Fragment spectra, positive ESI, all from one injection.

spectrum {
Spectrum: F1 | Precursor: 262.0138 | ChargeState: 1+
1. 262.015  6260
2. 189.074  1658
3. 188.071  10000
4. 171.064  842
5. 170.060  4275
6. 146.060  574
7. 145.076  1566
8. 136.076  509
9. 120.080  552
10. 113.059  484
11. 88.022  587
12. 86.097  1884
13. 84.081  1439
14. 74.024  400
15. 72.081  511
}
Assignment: No annotation. Observed at 1.5 min.

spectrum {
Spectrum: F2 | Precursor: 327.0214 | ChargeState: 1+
1. 310.013  488
2. 309.010  6646 (C11H9N4O3S2+ (H2O lost))
3. 308.026  780
4. 262.012  811
5. 261.031  573
6. 261.008  10000
7. 247.119  2416
8. 247.028  405 (C10H7N4O2S+ (CH4O2S lost))
9. 234.016  464
10. 233.035  501
11. 233.013  8359 (C9H5N4O2S+ (C2H6O2S lost))
12. 190.007  969
13. 162.012  1333 (C7H4N3S+)
14. 134.047  500
15. 86.097  438
16. 84.081  424
}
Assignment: Best ion formula, uncertain: C11H11N4O4S2+. Observed at 1.5 min.
Possible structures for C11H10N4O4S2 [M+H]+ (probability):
Hirudonucleodisulfide b, CSc1c(C(O)CO)sc2nc3[nH]c(=O)[nH]c(=O)c3nc12: 0.24
something else: 0.76

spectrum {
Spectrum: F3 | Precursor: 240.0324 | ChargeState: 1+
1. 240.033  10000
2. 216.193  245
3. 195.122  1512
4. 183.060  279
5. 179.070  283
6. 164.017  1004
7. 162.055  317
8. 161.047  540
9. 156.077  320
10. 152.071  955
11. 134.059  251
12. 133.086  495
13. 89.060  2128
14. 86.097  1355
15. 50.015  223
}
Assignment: Best ion formula, uncertain: C10H10NO4S+. The call may need more than this one scan. Observed at 1.5 min.
